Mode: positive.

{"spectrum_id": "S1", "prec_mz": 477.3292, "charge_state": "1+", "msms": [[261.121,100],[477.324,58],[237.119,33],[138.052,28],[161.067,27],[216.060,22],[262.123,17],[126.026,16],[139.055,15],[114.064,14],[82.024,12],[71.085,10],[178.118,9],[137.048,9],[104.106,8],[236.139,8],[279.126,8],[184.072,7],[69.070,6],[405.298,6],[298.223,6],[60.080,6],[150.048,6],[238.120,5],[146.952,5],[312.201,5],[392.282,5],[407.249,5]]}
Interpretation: By mass alone: 104.106 C5H14NO+, 71.085 C5H11+, 69.070 C5H9+, 60.080 C3H10N+. tR 3.5 min.

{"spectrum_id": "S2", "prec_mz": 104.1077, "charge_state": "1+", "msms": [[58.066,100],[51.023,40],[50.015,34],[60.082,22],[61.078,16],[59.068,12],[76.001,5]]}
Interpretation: The ion is C5H14NO+. tR 4.5 min.

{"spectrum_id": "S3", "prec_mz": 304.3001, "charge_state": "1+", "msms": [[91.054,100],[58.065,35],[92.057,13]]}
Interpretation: Benzododecinium, CCCCCCCCCCCC[N+](C)(C)Cc1ccccc1 or a close isomer (C21H38N, [M]+). A better scan would help confirm this. tR 3.4 min.
Fragment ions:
  91.054 C7H7+
  58.065 C3H8N+
Ranked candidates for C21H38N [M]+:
  Benzododecinium, CCCCCCCCCCCC[N+](C)(C)Cc1ccccc1, p=0.90
  none of these, p=0.10

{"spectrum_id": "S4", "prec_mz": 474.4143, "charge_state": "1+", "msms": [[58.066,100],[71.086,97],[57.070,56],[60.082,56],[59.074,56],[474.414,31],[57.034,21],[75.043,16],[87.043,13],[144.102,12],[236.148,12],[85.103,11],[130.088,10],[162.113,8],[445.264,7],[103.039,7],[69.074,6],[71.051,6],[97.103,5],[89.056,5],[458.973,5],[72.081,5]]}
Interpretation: Ion formula probably C27H56NO5+. tR 4.4 min.
Fragment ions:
  474.414 precursor
  236.148 C10H22NO5+
  162.113 C7H16NO3+
  144.102 C7H14NO2+
  103.039 C4H7O3+
  87.043 C4H7O2+
  75.043 C3H7O2+
  72.081 C4H10N+
  71.086 C5H11+
  58.066 C3H8N+
  57.070 C4H9+
  57.034 C3H5O+

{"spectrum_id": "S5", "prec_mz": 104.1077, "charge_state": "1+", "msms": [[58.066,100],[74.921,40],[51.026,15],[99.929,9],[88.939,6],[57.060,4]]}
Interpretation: The ion is C5H14NO+. Class: Organonitrogen compounds. A better scan would help confirm this. tR 6.1 min.
Fragment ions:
  58.066 C3H8N+ (loss of C2H6O)

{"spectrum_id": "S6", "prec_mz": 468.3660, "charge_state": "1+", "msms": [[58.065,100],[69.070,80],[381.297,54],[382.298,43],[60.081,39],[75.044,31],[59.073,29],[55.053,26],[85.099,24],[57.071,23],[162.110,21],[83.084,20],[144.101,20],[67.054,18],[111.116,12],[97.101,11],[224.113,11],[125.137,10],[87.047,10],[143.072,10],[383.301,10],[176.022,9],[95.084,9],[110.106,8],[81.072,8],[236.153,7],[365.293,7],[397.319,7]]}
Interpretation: Ion formula probably C25H51NNaO5+. This ion alone may not settle the call. tR 3.7 min.
Fragment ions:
  144.101 C7H14NO2+
  111.116 C8H15+
  97.101 C7H13+
  75.044 C3H7O2+
  69.070 C5H9+
  67.054 C5H7+
  60.081 C3H10N+
  58.065 C3H8N+
  57.071 C4H9+
  55.053 C4H7+

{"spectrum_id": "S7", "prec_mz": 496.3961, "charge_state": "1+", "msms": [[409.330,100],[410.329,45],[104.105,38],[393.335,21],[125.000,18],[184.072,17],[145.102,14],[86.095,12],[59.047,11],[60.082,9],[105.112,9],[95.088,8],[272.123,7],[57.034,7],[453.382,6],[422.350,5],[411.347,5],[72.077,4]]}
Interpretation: By mass alone: 145.102 C11H13+, 60.082 C3H10N+, 57.034 C3H5O+. tR 4.3 min.

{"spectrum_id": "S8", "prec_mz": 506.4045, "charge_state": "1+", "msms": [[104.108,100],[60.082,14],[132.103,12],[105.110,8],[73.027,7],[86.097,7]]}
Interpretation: By mass alone: 104.108 C5H14NO+, 86.097 C5H12N+, 73.027 C3H5O2+, 60.082 C3H10N+. Ranked ion formulas (unconfirmed): C27H56NO7+ (74% of fragment height). tR 3.4 min.

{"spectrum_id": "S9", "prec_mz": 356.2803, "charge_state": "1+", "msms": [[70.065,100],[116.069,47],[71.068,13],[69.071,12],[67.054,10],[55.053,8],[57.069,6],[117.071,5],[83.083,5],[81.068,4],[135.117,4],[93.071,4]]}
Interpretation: Likely formula C20H37NO4 ([M+H]+, ion C20H38NO4+). tR 3.2 min.
Fragment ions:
  135.117 C10H15+
  116.069 C5H10NO2+
  93.071 C7H9+
  70.065 C4H8N+
  69.071 C5H9+
  67.054 C5H7+
  57.069 C4H9+
  55.053 C4H7+

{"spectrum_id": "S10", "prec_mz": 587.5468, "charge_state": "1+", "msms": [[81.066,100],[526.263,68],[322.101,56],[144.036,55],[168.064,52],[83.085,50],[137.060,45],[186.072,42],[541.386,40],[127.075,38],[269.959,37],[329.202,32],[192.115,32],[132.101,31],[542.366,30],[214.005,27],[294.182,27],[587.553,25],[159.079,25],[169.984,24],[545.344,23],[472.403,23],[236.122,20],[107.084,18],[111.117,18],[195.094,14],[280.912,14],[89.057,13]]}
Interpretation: By mass alone: 111.117 C8H15+, 83.085 C6H11+. tR 6.0 min.

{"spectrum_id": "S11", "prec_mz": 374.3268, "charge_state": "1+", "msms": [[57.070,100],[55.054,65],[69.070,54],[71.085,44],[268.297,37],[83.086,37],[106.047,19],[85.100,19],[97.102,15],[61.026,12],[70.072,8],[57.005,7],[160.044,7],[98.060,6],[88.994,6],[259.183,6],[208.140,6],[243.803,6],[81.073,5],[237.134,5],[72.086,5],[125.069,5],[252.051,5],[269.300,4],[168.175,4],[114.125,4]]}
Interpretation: Ion formula probably C21H44NO4+. tR 3.5 min.
Fragment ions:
  268.297 C18H38N+
  168.175 C11H22N+
  98.060 C5H8NO+
  97.102 C7H13+
  85.100 C6H13+
  83.086 C6H11+
  71.085 C5H11+
  69.070 C5H9+
  57.070 C4H9+
  55.054 C4H7+

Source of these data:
Study organism: Marine sponges, algae and tunicates
Study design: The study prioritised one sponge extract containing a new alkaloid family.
Method: UPLC-QTOF MS/MS, Agilent 6545
Material: marine sponge n-BuOH extract
Extract: n-BuOH partition of EtOH extract
Title: Marine Specimens Lab
